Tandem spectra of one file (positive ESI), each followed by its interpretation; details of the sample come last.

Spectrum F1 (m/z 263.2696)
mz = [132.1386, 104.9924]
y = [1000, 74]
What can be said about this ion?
Best ion formula, uncertain: C14H35N2O2+. tR 33.8 min.
Peak formulas, by exact mass: 132.1386 C7H18NO+

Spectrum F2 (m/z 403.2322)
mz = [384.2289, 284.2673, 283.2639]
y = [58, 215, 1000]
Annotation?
Best ion formula, uncertain: C20H35O8+. tR 33.9 min.

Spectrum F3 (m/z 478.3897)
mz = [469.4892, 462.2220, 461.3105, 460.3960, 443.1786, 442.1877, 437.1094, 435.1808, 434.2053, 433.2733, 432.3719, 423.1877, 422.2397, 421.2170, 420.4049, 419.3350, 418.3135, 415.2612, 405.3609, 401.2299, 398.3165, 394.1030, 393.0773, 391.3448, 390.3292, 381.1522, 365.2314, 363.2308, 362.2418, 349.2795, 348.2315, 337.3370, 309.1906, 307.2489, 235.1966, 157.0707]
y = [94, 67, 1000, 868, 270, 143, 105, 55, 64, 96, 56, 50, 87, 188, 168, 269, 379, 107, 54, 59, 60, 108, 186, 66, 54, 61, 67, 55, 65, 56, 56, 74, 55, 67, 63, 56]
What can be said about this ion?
Best ion formula, uncertain: C29H52NO4+. A better scan would help confirm this. Much of the strong signal is not assigned to this ion. tR 33.6 min.

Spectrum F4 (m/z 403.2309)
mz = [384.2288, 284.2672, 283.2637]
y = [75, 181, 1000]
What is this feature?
Best ion formula, uncertain: C20H35O8+. A better scan would help confirm this. tR 33.7 min.

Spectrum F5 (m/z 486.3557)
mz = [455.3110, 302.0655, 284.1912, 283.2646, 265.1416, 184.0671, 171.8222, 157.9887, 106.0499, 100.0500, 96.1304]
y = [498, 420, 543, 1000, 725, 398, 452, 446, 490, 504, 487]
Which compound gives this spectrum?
Best ion formula, uncertain: C30H48NO4+. A better scan would help confirm this. tR 33.7 min.

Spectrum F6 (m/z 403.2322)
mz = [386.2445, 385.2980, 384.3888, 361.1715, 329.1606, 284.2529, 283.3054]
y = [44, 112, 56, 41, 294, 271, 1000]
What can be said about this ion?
Best ion formula, uncertain: C20H35O8+. A better scan would help confirm this. Much of the strong signal is not assigned to this ion. tR 33.9 min.

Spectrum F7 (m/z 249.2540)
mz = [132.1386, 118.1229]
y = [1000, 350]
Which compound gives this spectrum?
Low-mass fragments fit 132.1386 C7H18NO+, 118.1229 C6H16NO+. Formula: undetermined. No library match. tR 33.6 min.

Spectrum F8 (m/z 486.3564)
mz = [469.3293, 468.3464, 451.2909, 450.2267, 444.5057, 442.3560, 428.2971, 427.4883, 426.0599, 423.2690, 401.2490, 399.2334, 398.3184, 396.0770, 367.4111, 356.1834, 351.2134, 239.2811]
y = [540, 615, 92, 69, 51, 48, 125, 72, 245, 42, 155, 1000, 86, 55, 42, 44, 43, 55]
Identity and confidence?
Neutral losses: NH3 to 469.3293, H2O to 468.3464. Formula: undetermined. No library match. tR 34.0 min.

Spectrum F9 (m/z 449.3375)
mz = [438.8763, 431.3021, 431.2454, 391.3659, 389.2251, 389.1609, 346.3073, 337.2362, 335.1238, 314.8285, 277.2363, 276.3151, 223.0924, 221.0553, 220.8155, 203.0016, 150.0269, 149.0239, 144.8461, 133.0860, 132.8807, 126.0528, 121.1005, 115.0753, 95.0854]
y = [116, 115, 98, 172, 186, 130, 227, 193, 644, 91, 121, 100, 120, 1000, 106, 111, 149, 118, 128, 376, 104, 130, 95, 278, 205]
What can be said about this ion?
Best ion formula, uncertain: C26H45N2O4+. tR 33.7 min.

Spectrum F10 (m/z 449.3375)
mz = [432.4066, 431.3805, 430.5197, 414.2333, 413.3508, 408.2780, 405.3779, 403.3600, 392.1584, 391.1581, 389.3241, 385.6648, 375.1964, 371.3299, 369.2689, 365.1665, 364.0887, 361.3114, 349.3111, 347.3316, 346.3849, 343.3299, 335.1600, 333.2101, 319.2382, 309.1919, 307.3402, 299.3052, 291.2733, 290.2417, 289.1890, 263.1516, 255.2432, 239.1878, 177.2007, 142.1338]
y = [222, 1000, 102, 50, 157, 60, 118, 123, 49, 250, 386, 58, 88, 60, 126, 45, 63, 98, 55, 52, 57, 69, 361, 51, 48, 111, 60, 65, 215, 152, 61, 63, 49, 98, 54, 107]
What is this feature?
Best ion formula, uncertain: C26H45N2O4+. A better scan would help confirm this. Much of the strong signal is not assigned to this ion. tR 33.7 min.

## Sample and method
Species: Homo sapiens
MS platform: LTQ Velos ETD
Sample: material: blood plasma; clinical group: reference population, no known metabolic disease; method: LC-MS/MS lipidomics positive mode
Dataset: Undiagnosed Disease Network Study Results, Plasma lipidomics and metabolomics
